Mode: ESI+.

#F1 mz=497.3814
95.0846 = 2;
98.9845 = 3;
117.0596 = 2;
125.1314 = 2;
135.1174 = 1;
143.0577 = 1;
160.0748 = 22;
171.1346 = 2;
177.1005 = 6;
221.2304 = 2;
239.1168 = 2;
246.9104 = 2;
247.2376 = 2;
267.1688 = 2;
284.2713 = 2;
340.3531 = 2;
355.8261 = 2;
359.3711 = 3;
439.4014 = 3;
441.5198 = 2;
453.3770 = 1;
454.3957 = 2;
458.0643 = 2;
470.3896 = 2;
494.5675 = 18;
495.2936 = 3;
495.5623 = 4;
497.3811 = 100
By mass alone: 135.1174 C10H15+, 125.1314 C9H17+, 95.0846 C7H11+. No confident formula. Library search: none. It comes off at 8.7 min.

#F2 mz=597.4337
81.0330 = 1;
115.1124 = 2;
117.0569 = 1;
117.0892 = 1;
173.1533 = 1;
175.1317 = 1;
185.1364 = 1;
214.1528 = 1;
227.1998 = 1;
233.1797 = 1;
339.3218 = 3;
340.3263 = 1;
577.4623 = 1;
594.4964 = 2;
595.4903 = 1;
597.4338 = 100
Tentative composition C32H62NaO8+. Another ion of the same compound would help confirm this. It comes off at 8.7 min.

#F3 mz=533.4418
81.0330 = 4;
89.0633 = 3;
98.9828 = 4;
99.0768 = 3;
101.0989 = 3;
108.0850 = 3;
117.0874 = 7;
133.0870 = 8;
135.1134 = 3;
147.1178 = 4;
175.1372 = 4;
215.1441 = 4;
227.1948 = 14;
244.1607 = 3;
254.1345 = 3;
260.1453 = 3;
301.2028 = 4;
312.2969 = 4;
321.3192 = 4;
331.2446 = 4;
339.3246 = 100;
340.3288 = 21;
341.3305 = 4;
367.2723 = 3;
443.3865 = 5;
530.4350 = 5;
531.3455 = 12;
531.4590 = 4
Ion C30H61O7+, likely [M+H]+ of C30H60O7; structure open. A better scan would help confirm this. It comes off at 8.7 min.
Candidates for C30H60O7 [M+H]+, with the chance of each: CCCCCCCCCCCCCCCCCCCC(=O)OCCOCCOCCOCCOCCO (in silico) (12%); something else (88%)
Peak formulas, by exact mass: 443.3865: C30H51O2+ (loss of H10O5); 339.3246: C22H43O2+ (loss of C8H18O5); 215.1441: C15H19O+

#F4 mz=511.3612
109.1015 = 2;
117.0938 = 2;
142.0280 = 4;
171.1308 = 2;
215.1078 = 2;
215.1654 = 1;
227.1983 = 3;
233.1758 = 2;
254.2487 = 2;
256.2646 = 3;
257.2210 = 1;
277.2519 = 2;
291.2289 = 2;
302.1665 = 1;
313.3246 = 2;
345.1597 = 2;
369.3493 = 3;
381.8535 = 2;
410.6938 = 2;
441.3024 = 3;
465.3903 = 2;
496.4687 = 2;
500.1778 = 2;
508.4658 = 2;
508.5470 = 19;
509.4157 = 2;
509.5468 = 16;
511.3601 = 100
By mass alone: 109.1015 C8H13+. No confident formula. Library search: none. It comes off at 8.6 min.

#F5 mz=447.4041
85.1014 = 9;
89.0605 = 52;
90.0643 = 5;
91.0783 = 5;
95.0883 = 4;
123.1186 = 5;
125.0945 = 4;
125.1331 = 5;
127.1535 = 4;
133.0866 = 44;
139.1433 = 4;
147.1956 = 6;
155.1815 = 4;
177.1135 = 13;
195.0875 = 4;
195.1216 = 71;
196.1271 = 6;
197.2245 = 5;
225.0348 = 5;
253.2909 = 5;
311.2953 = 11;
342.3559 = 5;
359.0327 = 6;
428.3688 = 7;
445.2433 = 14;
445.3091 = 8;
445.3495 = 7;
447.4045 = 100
Tentative composition C26H55O5+. It comes off at 8.6 min.
Candidates for C26H54O5 [M+H]+, with the chance of each: 2-[2-[2-(2-octadecoxyethoxy)ethoxy]ethoxy]ethanol, CCCCCCCCCCCCCCCCCCOCCOCCOCCOCCO (33%); something else (67%)
Peak formulas, by exact mass: 447.4045: C26H55O5+ precursor; 195.1216: C8H19O5+; 125.1331: C9H17+; 85.1014: C6H13+

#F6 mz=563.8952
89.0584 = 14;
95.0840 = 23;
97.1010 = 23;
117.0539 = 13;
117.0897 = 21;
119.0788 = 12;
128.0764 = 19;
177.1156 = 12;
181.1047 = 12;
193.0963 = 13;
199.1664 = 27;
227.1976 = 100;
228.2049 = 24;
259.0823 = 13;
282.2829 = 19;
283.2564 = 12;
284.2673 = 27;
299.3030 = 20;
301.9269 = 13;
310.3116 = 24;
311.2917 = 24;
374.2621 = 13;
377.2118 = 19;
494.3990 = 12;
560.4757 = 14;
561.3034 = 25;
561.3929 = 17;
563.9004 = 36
By mass alone: 117.0539 C5H9O3+, 97.1010 C7H13+. No confident formula. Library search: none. It comes off at 8.7 min.

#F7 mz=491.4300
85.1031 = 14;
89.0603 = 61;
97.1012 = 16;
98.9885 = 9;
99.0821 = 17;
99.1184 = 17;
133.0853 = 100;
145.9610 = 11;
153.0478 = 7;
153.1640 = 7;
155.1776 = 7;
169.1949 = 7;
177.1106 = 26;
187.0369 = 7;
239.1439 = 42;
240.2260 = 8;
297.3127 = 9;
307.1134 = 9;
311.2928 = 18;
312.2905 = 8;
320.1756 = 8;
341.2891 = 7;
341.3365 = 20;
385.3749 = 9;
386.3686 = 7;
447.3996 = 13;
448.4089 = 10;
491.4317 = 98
Ion C28H59O6+, likely [M+H]+ of C28H58O6; structure open. It comes off at 8.5 min.

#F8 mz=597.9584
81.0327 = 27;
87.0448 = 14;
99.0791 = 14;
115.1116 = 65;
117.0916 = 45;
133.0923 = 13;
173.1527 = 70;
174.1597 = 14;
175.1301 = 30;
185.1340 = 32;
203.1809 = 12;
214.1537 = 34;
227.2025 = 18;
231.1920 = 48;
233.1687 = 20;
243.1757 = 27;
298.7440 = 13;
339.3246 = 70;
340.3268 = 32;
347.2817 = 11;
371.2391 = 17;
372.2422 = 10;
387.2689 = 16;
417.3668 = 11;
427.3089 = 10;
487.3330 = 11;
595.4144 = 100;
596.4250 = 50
By mass alone: 174.1597 C8H20N3O+, 117.0916 C6H13O2+, 87.0448 C4H7O2+. No confident formula. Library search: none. It comes off at 8.6 min.

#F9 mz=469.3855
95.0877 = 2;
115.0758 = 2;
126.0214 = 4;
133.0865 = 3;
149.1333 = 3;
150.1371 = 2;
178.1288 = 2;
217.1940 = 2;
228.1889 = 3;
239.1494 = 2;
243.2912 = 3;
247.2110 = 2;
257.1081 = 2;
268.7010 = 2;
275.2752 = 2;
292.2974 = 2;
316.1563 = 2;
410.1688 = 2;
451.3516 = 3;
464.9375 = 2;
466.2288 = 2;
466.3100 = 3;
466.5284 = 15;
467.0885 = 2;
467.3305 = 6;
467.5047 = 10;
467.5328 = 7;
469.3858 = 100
Tentative composition C26H54NaO5+. Another ion of the same compound would help confirm this. It comes off at 8.6 min.

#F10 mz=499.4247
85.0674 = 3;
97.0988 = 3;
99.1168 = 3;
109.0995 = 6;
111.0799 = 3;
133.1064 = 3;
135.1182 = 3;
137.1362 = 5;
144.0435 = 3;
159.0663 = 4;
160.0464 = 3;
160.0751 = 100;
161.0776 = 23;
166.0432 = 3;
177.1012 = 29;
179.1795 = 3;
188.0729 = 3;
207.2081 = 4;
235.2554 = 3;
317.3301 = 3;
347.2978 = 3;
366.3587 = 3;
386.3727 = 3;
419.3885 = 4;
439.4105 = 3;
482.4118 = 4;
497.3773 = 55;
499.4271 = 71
Likely N-behenoyl-5-hydroxytryptamide, CCCCCCCCCCCCCCCCCCCCCC(=O)NCCc1c[nH]c2ccc(O)cc12 or a close isomer (C32H54N2O2, [M+H]+). Likely class: Indoles and derivatives. It comes off at 8.6 min.
Candidates for C32H54N2O2 [M+H]+, with the chance of each: N-behenoyl-5-hydroxytryptamide, CCCCCCCCCCCCCCCCCCCCCC(=O)NCCc1c[nH]c2ccc(O)cc12 (79%); something else (21%)
Peak formulas, by exact mass: 499.4271: C32H55N2O2+ precursor; 419.3885: C28H51O2+ (loss of C4H4N2); 177.1012: C10H13N2O+; 160.0751: C10H10NO+

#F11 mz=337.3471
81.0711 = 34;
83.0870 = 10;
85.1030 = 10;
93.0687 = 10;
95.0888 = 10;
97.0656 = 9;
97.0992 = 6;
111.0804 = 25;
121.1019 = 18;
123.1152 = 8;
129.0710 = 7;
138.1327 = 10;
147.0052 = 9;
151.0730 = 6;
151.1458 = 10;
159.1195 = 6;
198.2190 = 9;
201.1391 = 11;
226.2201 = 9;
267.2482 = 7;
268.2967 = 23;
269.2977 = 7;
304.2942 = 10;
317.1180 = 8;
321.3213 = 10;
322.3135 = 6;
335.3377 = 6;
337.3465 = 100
Tentative composition C23H45O+. A better scan would help confirm this. It comes off at 8.7 min.

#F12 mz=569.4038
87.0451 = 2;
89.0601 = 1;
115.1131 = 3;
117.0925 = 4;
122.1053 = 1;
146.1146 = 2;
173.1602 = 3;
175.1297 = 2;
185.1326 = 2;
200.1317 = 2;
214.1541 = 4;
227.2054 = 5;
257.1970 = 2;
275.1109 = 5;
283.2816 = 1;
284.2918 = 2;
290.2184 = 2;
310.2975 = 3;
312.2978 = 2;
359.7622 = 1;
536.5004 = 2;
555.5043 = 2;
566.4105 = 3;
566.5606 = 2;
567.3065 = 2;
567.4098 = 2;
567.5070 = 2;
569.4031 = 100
Tentative composition C30H58NaO8+. A better scan would help confirm this. It comes off at 8.5 min.

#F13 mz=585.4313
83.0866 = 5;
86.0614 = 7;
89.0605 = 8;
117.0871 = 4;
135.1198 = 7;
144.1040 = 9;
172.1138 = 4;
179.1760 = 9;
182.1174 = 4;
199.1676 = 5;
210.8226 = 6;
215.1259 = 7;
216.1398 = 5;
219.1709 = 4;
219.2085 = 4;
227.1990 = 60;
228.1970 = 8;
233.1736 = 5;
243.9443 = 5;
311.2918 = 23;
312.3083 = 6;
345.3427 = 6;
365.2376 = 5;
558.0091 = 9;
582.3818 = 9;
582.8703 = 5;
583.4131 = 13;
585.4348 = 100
Tentative composition C31H62NaO8+. A better scan would help confirm this. It comes off at 8.6 min.
Peak formulas, by exact mass: 585.4348: C31H62NaO8+ precursor; 233.1736: C12H25O4+; 227.1990: C14H27O2+; 219.1709: C13H24NaO+; 215.1259: C9H20NaO4+

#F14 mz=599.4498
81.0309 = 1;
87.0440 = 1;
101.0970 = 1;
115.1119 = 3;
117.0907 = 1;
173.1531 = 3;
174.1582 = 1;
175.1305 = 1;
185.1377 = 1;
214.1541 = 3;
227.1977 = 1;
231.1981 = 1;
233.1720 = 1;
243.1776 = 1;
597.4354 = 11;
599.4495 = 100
Tentative composition C32H64NaO8+. Another ion of the same compound would help confirm this. It comes off at 8.7 min.

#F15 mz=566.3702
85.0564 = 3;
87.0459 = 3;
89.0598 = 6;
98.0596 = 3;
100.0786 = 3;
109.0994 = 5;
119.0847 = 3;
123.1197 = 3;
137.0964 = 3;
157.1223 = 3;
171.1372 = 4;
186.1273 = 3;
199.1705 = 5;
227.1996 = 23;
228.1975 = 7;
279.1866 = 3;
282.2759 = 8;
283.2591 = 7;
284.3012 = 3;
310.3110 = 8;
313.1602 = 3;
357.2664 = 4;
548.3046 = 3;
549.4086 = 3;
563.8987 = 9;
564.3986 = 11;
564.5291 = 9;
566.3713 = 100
By mass alone: 137.0964 C9H13O+, 119.0847 C9H11+, 89.0598 C4H9O2+. No confident formula. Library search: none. It comes off at 8.7 min.

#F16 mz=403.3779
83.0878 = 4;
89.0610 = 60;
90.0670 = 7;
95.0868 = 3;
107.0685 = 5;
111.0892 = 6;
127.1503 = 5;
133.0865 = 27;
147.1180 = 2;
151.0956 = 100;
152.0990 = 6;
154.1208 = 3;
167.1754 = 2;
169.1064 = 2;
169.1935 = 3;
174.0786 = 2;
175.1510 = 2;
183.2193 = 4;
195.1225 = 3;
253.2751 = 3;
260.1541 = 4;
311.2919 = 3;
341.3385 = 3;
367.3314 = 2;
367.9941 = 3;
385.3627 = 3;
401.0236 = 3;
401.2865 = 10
Ion C24H51O4+, likely [M+H]+ of C24H50O4; structure open. A better scan would help confirm this. It comes off at 8.6 min.
Candidates for C24H50O4 [M+H]+, with the chance of each: 2-[2-(2-octadecoxyethoxy)ethoxy]ethanol, CCCCCCCCCCCCCCCCCCOCCOCCOCCO (31%); something else (69%)
Peak formulas, by exact mass: 151.0956: C6H15O4+

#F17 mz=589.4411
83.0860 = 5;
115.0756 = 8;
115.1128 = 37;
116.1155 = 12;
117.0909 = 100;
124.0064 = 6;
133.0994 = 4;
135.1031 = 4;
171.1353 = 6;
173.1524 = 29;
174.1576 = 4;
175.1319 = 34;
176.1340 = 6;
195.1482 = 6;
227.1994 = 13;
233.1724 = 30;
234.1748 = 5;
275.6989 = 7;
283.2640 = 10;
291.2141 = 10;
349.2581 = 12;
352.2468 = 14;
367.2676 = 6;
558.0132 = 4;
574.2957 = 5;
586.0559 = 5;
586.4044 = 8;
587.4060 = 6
Tentative composition C36H61O6+. A better scan would help confirm this. It comes off at 8.6 min.
Peak formulas, by exact mass: 349.2581: C18H37O6+; 283.2640: C18H35O2+; 227.1994: C14H27O2+; 175.1319: C9H19O3+; 173.1524: C10H21O2+; 117.0909: C6H13O2+; 115.0756: C6H11O2+; 83.0860: C6H11+

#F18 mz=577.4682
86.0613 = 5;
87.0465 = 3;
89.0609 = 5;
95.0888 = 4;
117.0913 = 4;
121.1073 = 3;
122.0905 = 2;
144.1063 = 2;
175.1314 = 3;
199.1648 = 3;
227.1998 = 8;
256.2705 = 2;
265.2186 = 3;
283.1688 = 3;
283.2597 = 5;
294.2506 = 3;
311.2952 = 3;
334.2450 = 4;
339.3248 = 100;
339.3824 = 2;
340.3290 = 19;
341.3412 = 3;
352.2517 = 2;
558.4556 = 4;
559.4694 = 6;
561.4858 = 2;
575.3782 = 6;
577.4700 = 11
Tentative composition C32H65O8+. A better scan would help confirm this. It comes off at 8.7 min.
Peak formulas, by exact mass: 577.4700: C32H65O8+ precursor; 339.3248: C22H43O2+; 227.1998: C14H27O2+

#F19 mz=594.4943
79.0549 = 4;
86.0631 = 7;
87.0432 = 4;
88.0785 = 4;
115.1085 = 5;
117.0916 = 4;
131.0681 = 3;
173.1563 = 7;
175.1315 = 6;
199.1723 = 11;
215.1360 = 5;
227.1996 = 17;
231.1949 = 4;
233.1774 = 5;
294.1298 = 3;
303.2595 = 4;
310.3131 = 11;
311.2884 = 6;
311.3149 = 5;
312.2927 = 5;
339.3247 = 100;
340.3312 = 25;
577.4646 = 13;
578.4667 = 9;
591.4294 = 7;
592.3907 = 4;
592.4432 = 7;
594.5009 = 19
Tentative composition C32H68NO8+. Another ion of the same compound would help confirm this. Much of the strong signal is not assigned to this ion. It comes off at 8.7 min.

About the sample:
Source: Homo sapiens
Mass spectrometer: maXis impact HD
Study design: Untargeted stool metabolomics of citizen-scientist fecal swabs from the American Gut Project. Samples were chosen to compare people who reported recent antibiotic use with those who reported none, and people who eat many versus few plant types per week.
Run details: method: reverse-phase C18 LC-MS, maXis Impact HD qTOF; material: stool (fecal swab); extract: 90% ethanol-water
Title: American Gut Phase 1 - Metabolomics
MassIVE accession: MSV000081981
